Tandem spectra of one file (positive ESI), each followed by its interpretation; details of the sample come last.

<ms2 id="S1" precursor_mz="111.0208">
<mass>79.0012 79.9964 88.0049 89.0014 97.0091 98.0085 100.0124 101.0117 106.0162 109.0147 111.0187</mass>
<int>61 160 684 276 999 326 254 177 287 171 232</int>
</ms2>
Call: Ion formula C2H8O3P+; adduct and structure open. This scan alone may not settle the call. It comes off at 12.7 min.

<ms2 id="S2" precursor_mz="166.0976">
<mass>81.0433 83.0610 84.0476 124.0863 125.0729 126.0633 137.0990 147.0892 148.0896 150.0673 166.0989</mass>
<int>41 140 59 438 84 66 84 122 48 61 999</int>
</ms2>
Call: C8H12N3O+; most likely C8H11N3O as [M+H]+. No structure assigned. It comes off at 12.3 min.
Peak assignments: 166.0989: precursor; 150.0673: C7H8N3O+ (CH4 lost); 124.0863: C6H10N3+ (C2H2O lost); 83.0610: C4H7N2+ (C4H5NO lost)

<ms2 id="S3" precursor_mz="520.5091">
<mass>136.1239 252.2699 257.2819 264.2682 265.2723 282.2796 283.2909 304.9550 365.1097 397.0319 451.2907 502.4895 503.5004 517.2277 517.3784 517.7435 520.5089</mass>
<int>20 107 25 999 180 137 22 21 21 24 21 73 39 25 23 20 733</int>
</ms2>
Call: Ion formula C34H66NO2+; adduct and structure open. This scan alone may not settle the call. It comes off at 12.3 min.
Peak assignments: 520.5089: precursor; 282.2796: C18H36NO+; 264.2682: C18H34N+; 252.2699: C17H34N+

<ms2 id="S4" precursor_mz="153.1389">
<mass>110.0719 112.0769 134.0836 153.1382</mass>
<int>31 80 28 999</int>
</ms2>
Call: Best ion formula, uncertain: C9H17N2+. This scan alone may not settle the call. It comes off at 12.4 min.

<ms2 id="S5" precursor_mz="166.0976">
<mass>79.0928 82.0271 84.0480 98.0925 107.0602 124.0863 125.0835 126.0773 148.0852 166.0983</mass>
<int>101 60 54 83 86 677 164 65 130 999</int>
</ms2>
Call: C8H12N3O+; most likely C8H11N3O as [M+H]+. No structure assigned. This scan alone may not settle the call. It comes off at 12.4 min.
Possible structures for C8H11N3O [M+H]+ (probability): N-(2,5-dimethylpyrimidin-4-yl)acetamide, CC(=O)Nc1nc(C)ncc1C (in silico), p=0.07; CC(=O)Nc1cnc(C)nc1C (in silico), p=0.03; CC(=O)Nc1nc(C)cnc1C (in silico), p=0.03; not listed, p=0.87
Peak assignments: 166.0983: precursor; 124.0863: C6H10N3+ (C2H2O lost); 107.0602: C6H7N2+ (C2H5NO lost)

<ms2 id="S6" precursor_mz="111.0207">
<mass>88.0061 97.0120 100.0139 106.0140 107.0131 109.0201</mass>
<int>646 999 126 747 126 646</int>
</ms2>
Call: Ion formula C2H8O3P+; adduct and structure open. This scan alone may not settle the call. Some main peaks are unassigned, so the spectrum may be mixed. It comes off at 12.5 min.

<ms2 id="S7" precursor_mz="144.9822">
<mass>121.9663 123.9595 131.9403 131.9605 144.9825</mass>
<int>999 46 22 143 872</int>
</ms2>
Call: Reads as inorganic or metal-containing ion. It comes off at 12.6 min.

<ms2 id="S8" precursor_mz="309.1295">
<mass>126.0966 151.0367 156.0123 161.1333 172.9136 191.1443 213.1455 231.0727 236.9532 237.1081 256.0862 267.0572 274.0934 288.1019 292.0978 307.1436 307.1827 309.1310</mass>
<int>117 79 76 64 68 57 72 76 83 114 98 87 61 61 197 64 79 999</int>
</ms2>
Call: Losses from the precursor: H2O + NH3 to 274.0934. By mass alone: 161.1333 C12H17+. No formula scored well. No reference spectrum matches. It comes off at 12.7 min.

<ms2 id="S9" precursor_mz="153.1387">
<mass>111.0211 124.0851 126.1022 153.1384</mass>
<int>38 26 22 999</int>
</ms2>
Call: Best ion formula, uncertain: C9H17N2+. It comes off at 12.4 min.

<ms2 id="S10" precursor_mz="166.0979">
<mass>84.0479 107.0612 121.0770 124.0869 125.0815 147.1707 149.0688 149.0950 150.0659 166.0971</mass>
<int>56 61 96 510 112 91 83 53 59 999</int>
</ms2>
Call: C8H12N3O+; most likely C8H11N3O as [M+H]+. No structure assigned. It comes off at 12.4 min.
Possible structures for C8H11N3O [M+H]+ (probability): CC(=O)Nc1nc(N)ccc1C (in silico), p=0.04; CC(=O)Nc1cc(C)cc(N)n1 (in silico), p=0.03; CC(=O)Nc1ccc(C)c(N)n1 (in silico), p=0.03; not listed, p=0.90
Peak assignments: 166.0971: precursor; 150.0659: C7H8N3O+ (CH4 lost); 149.0950: C8H11N3+•; 124.0869: C6H10N3+ (C2H2O lost); 121.0770: C7H9N2+ (CH3NO lost); 107.0612: C6H7N2+ (C2H5NO lost)

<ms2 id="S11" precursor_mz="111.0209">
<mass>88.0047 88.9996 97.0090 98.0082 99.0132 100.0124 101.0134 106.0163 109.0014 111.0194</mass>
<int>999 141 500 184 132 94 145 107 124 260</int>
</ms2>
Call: Ion formula C2H8O3P+; adduct and structure open. This scan alone may not settle the call. It comes off at 12.6 min.

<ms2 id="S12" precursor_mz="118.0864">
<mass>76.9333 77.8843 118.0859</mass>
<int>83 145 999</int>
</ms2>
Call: Best ion formula, uncertain: C5H12NO2+. This scan alone may not settle the call. It comes off at 12.3 min.

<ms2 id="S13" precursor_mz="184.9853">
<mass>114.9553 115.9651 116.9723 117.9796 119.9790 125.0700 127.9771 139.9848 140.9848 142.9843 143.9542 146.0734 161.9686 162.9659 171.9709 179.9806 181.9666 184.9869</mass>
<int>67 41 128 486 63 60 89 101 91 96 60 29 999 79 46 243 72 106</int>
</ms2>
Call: Reads as inorganic or metal-containing ion. It comes off at 12.2 min.

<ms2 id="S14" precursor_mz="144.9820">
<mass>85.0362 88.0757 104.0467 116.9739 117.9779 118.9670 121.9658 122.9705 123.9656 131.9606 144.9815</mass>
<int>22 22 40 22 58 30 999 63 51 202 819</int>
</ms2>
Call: Reads as inorganic or metal-containing ion. It comes off at 12.6 min.

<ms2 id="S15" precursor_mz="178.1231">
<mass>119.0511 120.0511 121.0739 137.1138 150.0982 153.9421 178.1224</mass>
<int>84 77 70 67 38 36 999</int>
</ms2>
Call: Best ion formula, uncertain: C11H16NO+. This scan alone may not settle the call. It comes off at 12.3 min.

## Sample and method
Organism or sample type: Mus musculus
Instrument: maXis
Sample metadata: health: autism spectrum disorder model
Dataset: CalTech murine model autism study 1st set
